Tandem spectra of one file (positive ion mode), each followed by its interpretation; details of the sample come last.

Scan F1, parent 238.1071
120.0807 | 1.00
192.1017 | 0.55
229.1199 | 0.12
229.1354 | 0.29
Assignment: Losses from the precursor: CH2O2 to 192.1017. Main product ions: 192.1017 C11H14NO2+, 120.0807 C8H10N+. Tentatively N-lactoyl-phenylalanine, CC(O)C(=O)NC(Cc1ccccc1)C(=O)O or a related isomer (C12H15NO4, [M+H]+). Class: Carboxylic acids and derivatives. (p = 0.54). CE 30.
Possible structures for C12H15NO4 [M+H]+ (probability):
  N-lactoyl-phenylalanine, CC(O)C(=O)NC(Cc1ccccc1)C(=O)O (0.42)
  2-[(2-methoxyacetyl)amino]-3-phenylpropanoic acid, COCC(=O)NC(Cc1ccccc1)C(=O)O (0.05)
  3-hydroxypropionyl phenylalanine, O=C(CCO)NC(Cc1ccccc1)C(=O)O (0.05)
  2-(ethoxycarbonylamino)-3-phenylpropanoic acid, CCOC(=O)NC(Cc1ccccc1)C(=O)O (0.04)
  none of these (0.44)

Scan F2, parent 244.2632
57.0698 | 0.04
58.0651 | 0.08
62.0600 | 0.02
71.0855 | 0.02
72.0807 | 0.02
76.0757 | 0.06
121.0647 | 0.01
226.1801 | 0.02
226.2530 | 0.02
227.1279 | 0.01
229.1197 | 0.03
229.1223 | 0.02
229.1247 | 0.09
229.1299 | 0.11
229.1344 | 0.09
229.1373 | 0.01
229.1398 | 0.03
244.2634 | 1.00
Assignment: Losses from the precursor: H2O to 226.2530. Fragments: 76.0757 C3H10NO+, 58.0651 C3H8N+, 57.0698 C4H9+. C15H34NO+; most likely C15H33NO as [M+H]+. No structure assigned. CE 30.

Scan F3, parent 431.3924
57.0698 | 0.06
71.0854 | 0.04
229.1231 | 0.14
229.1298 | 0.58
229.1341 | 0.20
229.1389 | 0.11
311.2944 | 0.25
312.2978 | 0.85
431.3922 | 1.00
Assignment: Composition C25H52NO4+; not identified further. What was isolated is the M+1 isotope of that ion. CE 30.

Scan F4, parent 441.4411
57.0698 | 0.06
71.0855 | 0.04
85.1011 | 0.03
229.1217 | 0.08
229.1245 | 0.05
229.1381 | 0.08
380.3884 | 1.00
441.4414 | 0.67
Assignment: Fragments: 380.3884 C25H50NO+, 57.0698 C4H9+. Tentatively 3-(docosanoylamino)-N,N-dimethylpropan-1-amine oxide, CCCCCCCCCCCCCCCCCCCCCC(=O)NCCC[N+](C)(C)[O-] or a related isomer (C27H56N2O2, [M+H]+). Class: Fatty Acyls. (p = 0.62). CE 30.
Possible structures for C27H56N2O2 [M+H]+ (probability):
  3-(docosanoylamino)-N,N-dimethylpropan-1-amine oxide, CCCCCCCCCCCCCCCCCCCCCC(=O)NCCC[N+](C)(C)[O-] (0.62)
  N-[3-(2-hydroxyethylamino)propyl]docosanamide, CCCCCCCCCCCCCCCCCCCCCC(=O)NCCCNCCO (0.19)
  none of these (0.19)

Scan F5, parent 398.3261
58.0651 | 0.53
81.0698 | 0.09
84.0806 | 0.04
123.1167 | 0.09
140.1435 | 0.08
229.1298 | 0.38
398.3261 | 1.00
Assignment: Main product ions: 123.1167 C9H15+, 81.0698 C6H9+, 58.0651 C3H8N+. Tentative composition C23H44NO4+. (p = 0.74). CE 30.

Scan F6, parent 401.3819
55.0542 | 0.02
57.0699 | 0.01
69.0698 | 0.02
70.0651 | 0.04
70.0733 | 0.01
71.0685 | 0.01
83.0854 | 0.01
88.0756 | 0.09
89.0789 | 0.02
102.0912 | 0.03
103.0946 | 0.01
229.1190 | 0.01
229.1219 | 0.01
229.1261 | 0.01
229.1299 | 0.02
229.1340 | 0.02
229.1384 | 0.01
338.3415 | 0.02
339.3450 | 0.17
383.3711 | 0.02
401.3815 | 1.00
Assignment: Composition C24H50NO3+; not identified further. What was isolated is the M+1 isotope of that ion. CE 30.

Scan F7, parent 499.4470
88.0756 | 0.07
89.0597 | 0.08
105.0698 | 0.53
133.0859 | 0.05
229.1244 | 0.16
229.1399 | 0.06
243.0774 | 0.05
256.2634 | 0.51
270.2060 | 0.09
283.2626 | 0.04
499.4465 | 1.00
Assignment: Tentative formulas, best first: C29H59N2O4+, score 0.68. Assuming C29H59N2O4+: peaks explained: 256.2634 C16H34NO+, 105.0698 C8H9+. CE 30.

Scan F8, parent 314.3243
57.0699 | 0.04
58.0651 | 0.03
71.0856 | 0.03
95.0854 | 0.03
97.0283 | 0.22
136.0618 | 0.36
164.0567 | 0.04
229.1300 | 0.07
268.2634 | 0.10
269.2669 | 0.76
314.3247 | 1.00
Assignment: Losses from the precursor: C2H7N to 269.2669. Composition C19H41N2O+; not identified further. What was isolated is the M+1 isotope of that ion. CE 30.

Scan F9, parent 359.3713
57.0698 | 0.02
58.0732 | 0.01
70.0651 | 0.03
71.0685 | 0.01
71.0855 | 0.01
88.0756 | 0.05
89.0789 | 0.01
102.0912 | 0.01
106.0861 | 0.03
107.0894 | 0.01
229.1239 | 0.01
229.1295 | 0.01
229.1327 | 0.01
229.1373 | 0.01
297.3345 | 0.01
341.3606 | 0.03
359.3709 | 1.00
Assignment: Losses from the precursor: H2O to 341.3606. Composition C22H48NO2+; not identified further. What was isolated is the M+1 isotope of that ion. (p = 0.98). CE 30.

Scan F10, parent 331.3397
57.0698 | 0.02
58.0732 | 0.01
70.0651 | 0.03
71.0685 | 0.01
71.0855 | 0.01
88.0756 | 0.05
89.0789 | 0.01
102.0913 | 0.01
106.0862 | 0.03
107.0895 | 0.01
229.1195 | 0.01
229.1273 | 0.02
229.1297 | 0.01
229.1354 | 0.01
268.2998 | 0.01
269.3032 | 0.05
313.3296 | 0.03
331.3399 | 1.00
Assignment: Losses from the precursor: H2O to 313.3296. By mass alone: 106.0862 C4H12NO2+, 102.0913 C5H12NO+, 88.0756 C4H10NO+, 71.0855 C5H11+, 70.0651 C4H8N+, 57.0698 C4H9+. CE 30.

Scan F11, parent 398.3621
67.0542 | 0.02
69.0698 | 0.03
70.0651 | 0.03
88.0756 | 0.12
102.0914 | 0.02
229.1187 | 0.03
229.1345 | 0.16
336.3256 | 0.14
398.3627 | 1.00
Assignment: Fragment formulas: 336.3256 C22H42NO+, 88.0756 C4H10NO+. Tentative composition C24H48NO3+. (p = 0.51). CE 30.
Possible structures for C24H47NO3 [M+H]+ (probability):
  CCCCCCCCCCCC(=O)OC1CC(C)(CC)N(O)C(C)(CC)C1C (0.12)
  2-[[2-hydroxyethyl(methyl)amino]methyl]icos-11-enoic acid, CCCCCCCCC=CCCCCCCCCC(CN(C)CCO)C(=O)O (0.03)
  none of these (0.85)

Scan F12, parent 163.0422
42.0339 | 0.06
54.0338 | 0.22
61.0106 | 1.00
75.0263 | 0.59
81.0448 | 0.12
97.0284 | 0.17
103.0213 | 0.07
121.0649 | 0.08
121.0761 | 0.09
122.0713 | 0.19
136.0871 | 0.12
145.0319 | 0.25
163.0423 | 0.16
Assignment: Losses from the precursor: H2O to 145.0319. Main product ions: 75.0263 C3H7S+, 61.0106 C2H5S+. [M+H]+ of C6H10O3S; best candidate, uncertain: 5-methylsulfanyl-3-oxopentanoic acid, CSCCC(=O)CC(=O)O. (p = 0.53). CE 30.
Possible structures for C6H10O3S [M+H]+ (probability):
  5-methylsulfanyl-3-oxopentanoic acid, CSCCC(=O)CC(=O)O (0.53)
  1,2-dihydroxy-5-(methylthio)pent-1-en-3-one, CSCCC(=O)C(O)=CO (0.13)
  none of these (0.34)

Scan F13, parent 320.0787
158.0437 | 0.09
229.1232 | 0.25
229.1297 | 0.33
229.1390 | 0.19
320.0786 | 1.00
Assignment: Composition C11H15N5NaO3S+; not identified further. This ion alone may not settle the call. CE 30.

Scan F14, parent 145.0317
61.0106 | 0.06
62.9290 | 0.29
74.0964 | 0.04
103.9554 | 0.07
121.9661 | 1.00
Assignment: Likely inorganic or metal-containing ion. (p = 0.80). CE 30.

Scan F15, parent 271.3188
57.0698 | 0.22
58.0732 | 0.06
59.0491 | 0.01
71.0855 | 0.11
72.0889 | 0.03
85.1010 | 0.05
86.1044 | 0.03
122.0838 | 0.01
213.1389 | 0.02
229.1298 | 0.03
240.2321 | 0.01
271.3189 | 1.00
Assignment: Composition C18H40N+; not identified further. Class: Organonitrogen compounds. What was isolated is the M+1 isotope of that ion. (p = 0.97). CE 30.

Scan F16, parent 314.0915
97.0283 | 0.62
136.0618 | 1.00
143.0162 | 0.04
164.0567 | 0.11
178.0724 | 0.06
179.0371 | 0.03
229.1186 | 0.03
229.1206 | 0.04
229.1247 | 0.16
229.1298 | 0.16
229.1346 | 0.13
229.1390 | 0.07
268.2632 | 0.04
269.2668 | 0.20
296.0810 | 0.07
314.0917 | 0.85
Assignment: Assigned ions: 296.0810 C11H14N5O3S+, 178.0724 C7H8N5O+, 164.0567 C6H6N5O+, 136.0618 C5H6N5+, 97.0283 C5H5O2+. [M+H]+ of C11H15N5O4S; best candidate, uncertain: 5'-Deoxy-5'-(methylsulfinyl)adenosine, C[S+]([O-])CC1OC(n2cnc3c(N)ncnc32)C(O)C1O. Class: 5'-deoxyribonucleosides. (p = 0.69). CE 30.
Possible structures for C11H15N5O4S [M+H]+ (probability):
  5'-Deoxy-5'-(methylsulfinyl)adenosine, C[S+]([O-])CC1OC(n2cnc3c(N)ncnc32)C(O)C1O (0.69)
  none of these (0.31)

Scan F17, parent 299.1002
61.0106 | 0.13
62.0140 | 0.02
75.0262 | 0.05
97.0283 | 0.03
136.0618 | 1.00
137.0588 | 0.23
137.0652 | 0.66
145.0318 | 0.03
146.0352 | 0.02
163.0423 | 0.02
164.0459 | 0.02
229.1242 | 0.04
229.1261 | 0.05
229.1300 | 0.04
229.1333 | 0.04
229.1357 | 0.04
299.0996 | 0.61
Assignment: [M+H]+ of C11H15N5O3S, probably 5'-methylthioadenosine, CSCC1OC(n2cnc3c(N)ncnc32)C(O)C1O. Class: 5'-deoxyribonucleosides. What was isolated is the M+1 isotope of that ion. (p = 0.87). CE 30.

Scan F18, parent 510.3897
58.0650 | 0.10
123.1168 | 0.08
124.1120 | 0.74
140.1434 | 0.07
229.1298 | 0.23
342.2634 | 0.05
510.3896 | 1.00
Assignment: By mass alone: 140.1434 C9H18N+, 124.1120 C8H14N+, 123.1168 C9H15+, 58.0650 C3H8N+. CE 30.

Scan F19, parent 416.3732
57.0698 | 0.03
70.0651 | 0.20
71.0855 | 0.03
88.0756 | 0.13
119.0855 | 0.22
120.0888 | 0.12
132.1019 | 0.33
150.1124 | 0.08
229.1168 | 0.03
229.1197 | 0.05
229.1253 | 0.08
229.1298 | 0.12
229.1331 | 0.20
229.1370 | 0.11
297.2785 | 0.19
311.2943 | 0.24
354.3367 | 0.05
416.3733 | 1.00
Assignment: Peaks explained: 311.2943 C20H39O2+, 132.1019 C6H14NO2+. Tentative composition C24H50NO4+. (p = 0.79). CE 30.
Possible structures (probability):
  CCCCCCCCCCCCCCCCCC(=O)OCCN(CCO)CCO as [M+H]+ (0.34)
  Dilauroyl peroxide, CCCCCCCCCCCC(=O)OOC(=O)CCCCCCCCCCC as [M+NH4]+ (0.11)
  2-[bis(1-hydroxyethyl)amino]ethyl octadecanoate, CCCCCCCCCCCCCCCCCC(=O)OCCN(C(C)O)C(C)O as [M+H]+ (0.05)
  none of these (0.50)
